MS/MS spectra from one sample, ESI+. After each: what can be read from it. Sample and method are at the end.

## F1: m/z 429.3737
429.3745 18 C29H49O2+ precursor
233.1543 5 C15H21O2+
219.1385 8 C14H19O2+
205.1224 15 C13H17O2+
191.1072 20 C12H15O2+
187.1129 4
177.0915 19 C11H13O2+
175.1113 8 C12H15O+
166.0938 13
165.0907 100 C10H13O2+
163.1116 18 C11H15O+
149.0958 17 C10H13O+
137.0969 6 C9H13O+
135.0793 4
Call: Likely formula C29H48O2 ([M+H]+, ion C29H49O2+). Confidence 0.73. Eluted at 10.7 min.
Chance of each structure for C29H48O2 [M+H]+: C=C(C)CCCC(C)CCCC(C)CCCC1(C)CCc2c(C)c(O)c(C)c(C)c2O1: 30%; C=C(C)C(CCC(C)CCCC(C)C)CCC1(C)CCc2c(C)c(O)c(C)c(C)c2O1: 3%; other: 67%

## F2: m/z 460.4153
460.4154 20 C30H54NO2+ precursor
138.0916 17 C8H12NO+
122.0685 8
121.0652 100 C8H9O+
103.0531 2
93.0710 2
Call: [M+H]+ of C30H53NO2; probably N-Docosanoyltyramine, CCCCCCCCCCCCCCCCCCCCCC(=O)NCCc1ccc(O)cc1 or a near isomer. Class: Phenols. Confidence 0.83. Eluted at 10.3 min.
Chance of each structure for C30H53NO2 [M+H]+: N-Docosanoyltyramine, CCCCCCCCCCCCCCCCCCCCCC(=O)NCCc1ccc(O)cc1: 50%; other: 50%

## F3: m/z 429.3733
429.3754 13 C29H49O2+ precursor
233.1549 5 C15H21O2+
219.1366 6
205.1216 20
191.1074 14 C12H15O2+
177.0920 18 C11H13O2+
175.1144 6
166.0938 9
165.0916 100 C10H13O2+
163.1136 10
159.1206 4
149.0958 15 C10H13O+
139.0734 4
137.0949 4
Call: Ion formula C29H49O2+; adduct and structure open. A better scan would help confirm this. Confidence 0.94. Eluted at 10.5 min.
Chance of each structure for C29H48O2 [M+H]+: C=C(C)CCCC(C)CCCC(C)CCCC1(C)CCc2c(C)c(O)c(C)c(C)c2O1: 30%; C=C(C)C(CCC(C)CCCC(C)C)CCC1(C)CCc2c(C)c(O)c(C)c(C)c2O1: 3%; other: 67%

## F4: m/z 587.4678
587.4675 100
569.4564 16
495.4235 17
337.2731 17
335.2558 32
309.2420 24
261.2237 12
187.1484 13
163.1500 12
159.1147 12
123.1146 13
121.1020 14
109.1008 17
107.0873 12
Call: Ion formula probably C37H63O5+. The call may need more than this one scan. Eluted at 10.1 min.

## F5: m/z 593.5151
576.5035 7
575.5016 20
339.2776 3
338.2775 16
337.2741 57 C21H37O3+
335.2629 5
314.2786 21
313.2743 100 C19H37O3+
263.2370 8 C18H31O+
245.2265 7 C18H29+
239.2362 4
123.1176 4
109.1021 7 C8H13+
95.0859 5 C7H11+
Call: Ion formula probably C37H69O5+. Eluted at 10.6 min.

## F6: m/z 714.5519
697.5401 5
696.5472 7
535.4883 8 C38H63O+
534.4908 22 C34H64NO3+
518.4877 5
517.4794 9
516.4777 22 C34H62NO2+
504.4743 6
339.2930 11 C24H37N+•
282.2801 24 C18H36NO+
280.2633 15 C18H34NO+
263.2571 20
262.2527 100 C18H32N+
250.2525 12 C17H32N+
Call: A weak lead: HexCer 34:2;O3, C40H75NO9, [M+H]+. Confidence 0.52. Eluted at 9.9 min.

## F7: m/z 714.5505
696.5392 12
535.4902 11
534.4887 24 C34H64NO3+
518.4932 9 C34H64NO2+
517.4797 10
516.4767 27 C34H62NO2+
504.4796 7 C33H62NO2+
282.2811 10
280.2657 18
272.2586 6 C16H34NO2+
263.2572 23
262.2533 100 C18H32N+
250.2542 10 C17H32N+
233.2280 5
Call: A weak lead: HexCer 34:2;O3, C40H75NO9, [M+H]+. Confidence 0.53. Eluted at 9.9 min.

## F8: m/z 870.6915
870.6942 18 C50H97NO8P+ precursor
185.0771 7
184.0736 100 C5H15NO4P+
Call: Likely formula C50H96NO8P ([M+H]+, ion C50H97NO8P+). Class: Glycerophospholipids. A better scan would help confirm this. Confidence 0.83. Eluted at 10.3 min.

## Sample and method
Source given for the study: food metagenome
Mass spectrometer: maXis
Study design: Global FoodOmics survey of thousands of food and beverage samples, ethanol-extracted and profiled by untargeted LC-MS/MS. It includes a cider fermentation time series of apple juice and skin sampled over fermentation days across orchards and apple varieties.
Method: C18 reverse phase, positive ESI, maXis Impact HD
Material: food
Extract: ethanol-water
Title: GFOP - Food - Plate1-26;28
Accession: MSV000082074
